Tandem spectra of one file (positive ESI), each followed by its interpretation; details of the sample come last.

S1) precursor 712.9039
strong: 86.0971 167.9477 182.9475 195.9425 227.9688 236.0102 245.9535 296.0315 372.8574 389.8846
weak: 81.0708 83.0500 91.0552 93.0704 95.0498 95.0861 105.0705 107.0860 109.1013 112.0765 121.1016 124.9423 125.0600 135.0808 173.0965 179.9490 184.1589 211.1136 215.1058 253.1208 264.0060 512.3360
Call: Fragments with one fitting formula: 135.0808 C9H11O+, 125.0600 C7H9O2+, 95.0861 C7H11+, 86.0971 C5H12N+. Formula: undetermined. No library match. Retention 544 s.

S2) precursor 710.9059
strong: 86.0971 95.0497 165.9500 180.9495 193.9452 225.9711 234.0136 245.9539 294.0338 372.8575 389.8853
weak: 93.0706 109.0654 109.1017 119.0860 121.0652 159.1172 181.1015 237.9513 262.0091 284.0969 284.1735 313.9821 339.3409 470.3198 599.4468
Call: Fragments with one fitting formula: 121.0652 C8H9O+, 119.0860 C9H11+, 109.1017 C8H13+, 109.0654 C7H9O+, 95.0497 C6H7O+, 93.0706 C7H9+, 86.0971 C5H12N+. Formula: undetermined. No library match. Retention 545 s.

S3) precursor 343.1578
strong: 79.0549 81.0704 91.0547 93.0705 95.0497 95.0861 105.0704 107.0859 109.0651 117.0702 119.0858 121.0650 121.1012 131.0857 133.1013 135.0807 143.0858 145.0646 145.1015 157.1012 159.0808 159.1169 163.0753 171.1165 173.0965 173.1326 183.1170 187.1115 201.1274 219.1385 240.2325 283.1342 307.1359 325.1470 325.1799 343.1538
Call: Formula candidates: C17H27O5S+ (87% of fragment height). Under C17H27O5S+: fragment formulas: 325.1470 C17H25O4S+, 219.1385 C14H19O2+, 201.1274 C14H17O+, 187.1115 C13H15O+, 183.1170 C14H15+, 173.1326 C13H17+, 171.1165 C13H15+, 163.0753 C10H11O2+, 159.0808 C11H11O+, 145.0646 C10H9O+, 143.0858 C11H11+, 135.0807 C9H11O+, 131.0857 C10H11+, 121.0650 C8H9O+, 119.0858 C9H11+, 117.0702 C9H9+, 109.0651 C7H9O+, 107.0859 C8H11+, 105.0704 C8H9+, 95.0861 C7H11+, 95.0497 C6H7O+, 93.0705 C7H9+, 91.0547 C7H7+, 81.0704 C6H9+, 79.0549 C6H7+. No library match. Retention 560 s.

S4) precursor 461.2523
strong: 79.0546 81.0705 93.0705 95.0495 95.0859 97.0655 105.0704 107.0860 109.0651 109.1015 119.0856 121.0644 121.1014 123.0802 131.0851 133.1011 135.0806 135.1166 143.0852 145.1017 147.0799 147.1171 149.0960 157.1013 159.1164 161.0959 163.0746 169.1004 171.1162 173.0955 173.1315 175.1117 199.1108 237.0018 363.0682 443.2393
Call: Composition C26H37O7+; not identified further. (p = 1.00). Retention 573 s.
Peak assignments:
175.1117: C12H15O+
149.0960: C10H13O+
147.1171: C11H15+
147.0799: C10H11O+
143.0852: C11H11+
135.1166: C10H15+
135.0806: C9H11O+
131.0851: C10H11+
123.0802: C8H11O+
121.0644: C8H9O+
119.0856: C9H11+
109.1015: C8H13+
109.0651: C7H9O+
107.0860: C8H11+
105.0704: C8H9+
97.0655: C6H9O+
95.0859: C7H11+
95.0495: C6H7O+
93.0705: C7H9+
81.0705: C6H9+
79.0546: C6H7+

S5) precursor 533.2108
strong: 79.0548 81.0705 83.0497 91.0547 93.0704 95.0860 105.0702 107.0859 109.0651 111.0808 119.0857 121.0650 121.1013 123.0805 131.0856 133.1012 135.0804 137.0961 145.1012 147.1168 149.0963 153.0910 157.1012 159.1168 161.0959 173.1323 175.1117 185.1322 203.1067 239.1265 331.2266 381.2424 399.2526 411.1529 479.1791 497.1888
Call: Fragments with one fitting formula: 149.0963 C10H13O+, 147.1168 C11H15+, 137.0961 C9H13O+, 135.0804 C9H11O+, 131.0856 C10H11+, 123.0805 C8H11O+, 121.0650 C8H9O+, 119.0857 C9H11+, 111.0808 C7H11O+, 109.0651 C7H9O+, 107.0859 C8H11+, 105.0702 C8H9+, 95.0860 C7H11+, 93.0704 C7H9+, 91.0547 C7H7+, 83.0497 C5H7O+, 81.0705 C6H9+, 79.0548 C6H7+. Formula: undetermined. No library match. Retention 574 s.

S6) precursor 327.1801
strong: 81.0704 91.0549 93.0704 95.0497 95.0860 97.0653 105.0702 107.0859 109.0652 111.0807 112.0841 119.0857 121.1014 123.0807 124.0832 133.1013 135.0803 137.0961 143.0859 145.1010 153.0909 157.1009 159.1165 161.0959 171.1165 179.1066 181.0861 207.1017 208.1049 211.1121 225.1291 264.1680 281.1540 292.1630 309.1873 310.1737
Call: Ion formula probably C17H27O6+. (p = 0.72). Retention 585 s.
Peak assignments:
211.1121: C15H15O+
207.1017: C12H15O3+
181.0861: C10H13O3+
179.1066: C11H15O2+
171.1165: C13H15+
153.0909: C9H13O2+
143.0859: C11H11+
137.0961: C9H13O+
135.0803: C9H11O+
123.0807: C8H11O+
119.0857: C9H11+
111.0807: C7H11O+
109.0652: C7H9O+
107.0859: C8H11+
105.0702: C8H9+
97.0653: C6H9O+
95.0860: C7H11+
95.0497: C6H7O+
93.0704: C7H9+
91.0549: C7H7+
81.0704: C6H9+

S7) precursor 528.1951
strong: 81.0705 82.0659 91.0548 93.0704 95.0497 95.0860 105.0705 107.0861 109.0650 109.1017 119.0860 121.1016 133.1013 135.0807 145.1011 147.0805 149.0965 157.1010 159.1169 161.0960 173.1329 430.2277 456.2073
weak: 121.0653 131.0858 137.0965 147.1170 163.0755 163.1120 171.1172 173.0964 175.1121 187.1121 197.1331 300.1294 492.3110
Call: Fragments with one fitting formula: 173.1329 C13H17+, 171.1172 C13H15+, 163.1120 C11H15O+, 149.0965 C10H13O+, 147.1170 C11H15+, 137.0965 C9H13O+, 135.0807 C9H11O+, 131.0858 C10H11+, 121.0653 C8H9O+, 119.0860 C9H11+, 109.1017 C8H13+, 109.0650 C7H9O+, 107.0861 C8H11+, 105.0705 C8H9+, 95.0860 C7H11+, 95.0497 C6H7O+, 93.0704 C7H9+, 91.0548 C7H7+, 81.0705 C6H9+. Formula candidates: C30H30N3O4S+ (85% of fragment height). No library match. Retention 587 s.

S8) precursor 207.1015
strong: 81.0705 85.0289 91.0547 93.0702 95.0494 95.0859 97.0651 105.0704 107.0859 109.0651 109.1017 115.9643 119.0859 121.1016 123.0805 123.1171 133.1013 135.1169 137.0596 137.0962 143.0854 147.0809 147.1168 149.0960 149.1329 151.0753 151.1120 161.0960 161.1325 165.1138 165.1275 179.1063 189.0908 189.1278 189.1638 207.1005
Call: Composition C12H15O3+; not identified further. (p = 1.00). Retention 617 s.
Peak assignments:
207.1005: precursor
189.0908: C12H13O2+
179.1063: C11H15O2+
151.1120: C10H15O+
151.0753: C9H11O2+
149.0960: C10H13O+
147.0809: C10H11O+
143.0854: C11H11+
137.0962: C9H13O+
137.0596: C8H9O2+
135.1169: C10H15+
123.1171: C9H15+
123.0805: C8H11O+
119.0859: C9H11+
109.1017: C8H13+
109.0651: C7H9O+
107.0859: C8H11+
105.0704: C8H9+
97.0651: C6H9O+
95.0859: C7H11+
95.0494: C6H7O+
93.0702: C7H9+
91.0547: C7H7+
85.0289: C4H5O2+
81.0705: C6H9+

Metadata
Source given for the study: environmental samples
Mass spectrometer: Q Exactive
Preparation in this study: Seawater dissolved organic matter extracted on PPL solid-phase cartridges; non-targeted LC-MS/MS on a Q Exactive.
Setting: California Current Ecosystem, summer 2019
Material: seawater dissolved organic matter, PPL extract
Extract: PPL solid-phase extraction
Data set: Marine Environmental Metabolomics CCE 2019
